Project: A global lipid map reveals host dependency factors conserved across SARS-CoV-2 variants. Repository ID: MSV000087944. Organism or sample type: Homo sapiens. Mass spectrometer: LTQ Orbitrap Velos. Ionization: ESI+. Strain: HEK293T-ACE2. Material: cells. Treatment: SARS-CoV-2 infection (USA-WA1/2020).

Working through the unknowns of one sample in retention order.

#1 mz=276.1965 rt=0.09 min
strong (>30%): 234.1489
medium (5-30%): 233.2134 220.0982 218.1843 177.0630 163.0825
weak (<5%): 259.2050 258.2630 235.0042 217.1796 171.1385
Likely formula C17H25NO2 ([M+H]+, ion C17H26NO2+). Confidence 0.75.
Assigned peaks: 234.1489 C14H20NO2+ (C3H6 lost)

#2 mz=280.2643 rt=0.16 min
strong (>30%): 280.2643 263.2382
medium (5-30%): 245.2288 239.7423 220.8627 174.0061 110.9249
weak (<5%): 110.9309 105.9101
Tentative composition C18H34NO+.

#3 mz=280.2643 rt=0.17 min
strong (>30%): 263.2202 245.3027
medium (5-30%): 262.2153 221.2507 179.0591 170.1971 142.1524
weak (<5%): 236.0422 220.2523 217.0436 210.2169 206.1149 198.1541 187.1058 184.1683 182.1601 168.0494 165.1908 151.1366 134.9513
Tentative composition C18H34NO+. This scan alone may not settle the call. Some main peaks are unassigned, so the spectrum may be mixed.

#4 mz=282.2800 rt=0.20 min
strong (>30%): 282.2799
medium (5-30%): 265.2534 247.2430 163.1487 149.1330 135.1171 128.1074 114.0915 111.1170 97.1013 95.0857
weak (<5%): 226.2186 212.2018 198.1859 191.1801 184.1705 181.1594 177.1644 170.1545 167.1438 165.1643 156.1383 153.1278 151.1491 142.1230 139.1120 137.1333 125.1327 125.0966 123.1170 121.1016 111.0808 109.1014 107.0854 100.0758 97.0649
A weak lead: FA 18:1 amide, C18H35NO, [M+H]+. Confidence 0.61.
Assigned peaks: 95.0857 C7H11+ (C11H25NO lost); 97.0649 C6H9O+ (C12H27N lost); 97.1013 C7H13+ (C11H23NO lost); 100.0758 C5H10NO+ (C13H26 lost); 107.0854 C8H11+ (C10H25NO lost); 109.1014 C8H13+ (C10H23NO lost); 111.0808 C7H11O+ (C11H25N lost); 111.1170 C8H15+ (C10H21NO lost); 114.0915 C6H12NO+ (C12H24 lost); 121.1016 C9H13+ (C9H23NO lost); 123.1170 C9H15+ (C9H21NO lost); 125.0966 C8H13O+ (C10H23N lost); 125.1327 C9H17+ (C9H19NO lost); 128.1074 C7H14NO+ (C11H22 lost); 135.1171 C10H15+ (C8H21NO lost); 137.1333 C10H17+ (C8H19NO lost); 139.1120 C9H15O+ (C9H21N lost); 142.1230 C8H16NO+ (C10H20 lost); 149.1330 C11H17+ (C7H19NO lost); 151.1491 C11H19+ (C7H17NO lost); 153.1278 C10H17O+ (C8H19N lost); 156.1383 C9H18NO+ (C9H18 lost); 165.1643 C12H21+ (C6H15NO lost); 167.1438 C11H19O+ (C7H17N lost); 170.1545 C10H20NO+ (C8H16 lost); 181.1594 C12H21O+ (C6H15N lost); 184.1705 C11H22NO+ (C7H14 lost); 198.1859 C12H24NO+ (C6H12 lost); 212.2018 C13H26NO+ (C5H10 lost); 247.2430 C18H31+ (H2O + NH3 lost); 265.2534 C18H33O+ (NH3 lost); 282.2799 C18H36NO+ (precursor)

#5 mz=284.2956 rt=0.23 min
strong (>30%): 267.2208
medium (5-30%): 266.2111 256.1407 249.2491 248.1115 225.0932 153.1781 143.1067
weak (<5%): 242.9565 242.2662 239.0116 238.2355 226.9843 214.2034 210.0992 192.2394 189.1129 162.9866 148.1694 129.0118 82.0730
Tentative composition C18H38NO+. Some main peaks are unassigned, so the spectrum may be mixed.

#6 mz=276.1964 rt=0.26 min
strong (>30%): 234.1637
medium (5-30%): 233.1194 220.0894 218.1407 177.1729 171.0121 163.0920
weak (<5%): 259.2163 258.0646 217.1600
Tentative composition C17H26NO2+. This scan alone may not settle the call.

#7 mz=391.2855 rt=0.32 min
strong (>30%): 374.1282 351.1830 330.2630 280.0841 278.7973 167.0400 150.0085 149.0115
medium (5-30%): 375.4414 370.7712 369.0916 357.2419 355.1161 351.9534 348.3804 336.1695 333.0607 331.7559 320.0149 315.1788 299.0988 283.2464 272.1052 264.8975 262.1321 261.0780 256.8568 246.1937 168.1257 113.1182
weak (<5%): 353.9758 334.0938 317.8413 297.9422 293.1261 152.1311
Tentative composition C24H39O4+. This scan alone may not settle the call. Some main peaks are unassigned, so the spectrum may be mixed.

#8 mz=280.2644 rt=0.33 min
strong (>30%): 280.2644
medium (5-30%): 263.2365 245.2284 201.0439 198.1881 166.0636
Composition C18H34NO+; not identified further.

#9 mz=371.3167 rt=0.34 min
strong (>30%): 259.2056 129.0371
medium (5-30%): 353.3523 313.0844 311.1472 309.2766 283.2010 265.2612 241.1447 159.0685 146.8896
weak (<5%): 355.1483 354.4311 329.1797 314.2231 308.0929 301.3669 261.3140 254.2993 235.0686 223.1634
Tentative composition C22H43O4+. This scan alone may not settle the call. Some main peaks are unassigned, so the spectrum may be mixed.

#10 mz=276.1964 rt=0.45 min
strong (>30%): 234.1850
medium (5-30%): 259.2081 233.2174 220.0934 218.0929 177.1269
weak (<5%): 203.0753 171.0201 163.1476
Tentative composition C17H26NO2+. This scan alone may not settle the call. Confidence 0.80.
Assigned peaks: 177.1269 C12H17O+ (C5H9NO lost); 234.1850 C15H24NO+ (C2H2O lost)

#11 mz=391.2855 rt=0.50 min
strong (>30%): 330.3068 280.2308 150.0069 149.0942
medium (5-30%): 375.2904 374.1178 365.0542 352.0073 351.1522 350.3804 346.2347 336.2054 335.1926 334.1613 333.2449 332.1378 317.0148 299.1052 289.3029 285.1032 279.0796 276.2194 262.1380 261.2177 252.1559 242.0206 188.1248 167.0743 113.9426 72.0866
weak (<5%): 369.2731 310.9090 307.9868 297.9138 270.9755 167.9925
Tentative composition C24H39O4+. This scan alone may not settle the call. Some main peaks are unassigned, so the spectrum may be mixed.

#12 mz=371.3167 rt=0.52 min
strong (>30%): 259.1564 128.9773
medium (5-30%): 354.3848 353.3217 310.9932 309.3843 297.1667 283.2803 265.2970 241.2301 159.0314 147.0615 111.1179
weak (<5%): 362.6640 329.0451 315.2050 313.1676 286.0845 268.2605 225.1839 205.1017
Tentative composition C22H43O4+. This scan alone may not settle the call. Some main peaks are unassigned, so the spectrum may be mixed.

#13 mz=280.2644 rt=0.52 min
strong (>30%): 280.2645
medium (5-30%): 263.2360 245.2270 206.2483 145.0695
Tentative composition C18H34NO+.

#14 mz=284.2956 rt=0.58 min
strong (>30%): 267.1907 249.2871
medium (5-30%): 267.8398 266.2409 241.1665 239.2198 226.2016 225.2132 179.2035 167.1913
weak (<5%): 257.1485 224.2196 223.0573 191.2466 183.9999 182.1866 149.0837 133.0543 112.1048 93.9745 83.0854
Tentative composition C18H38NO+. Some main peaks are unassigned, so the spectrum may be mixed.

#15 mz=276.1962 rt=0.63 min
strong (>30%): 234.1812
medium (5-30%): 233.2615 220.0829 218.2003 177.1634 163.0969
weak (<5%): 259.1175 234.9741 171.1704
Tentative composition C17H26NO2+. Some main peaks are unassigned, so the spectrum may be mixed.

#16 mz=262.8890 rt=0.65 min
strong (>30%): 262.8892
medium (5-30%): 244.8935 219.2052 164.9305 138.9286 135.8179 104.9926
Reads as inorganic or metal-containing ion. Confidence 0.65.
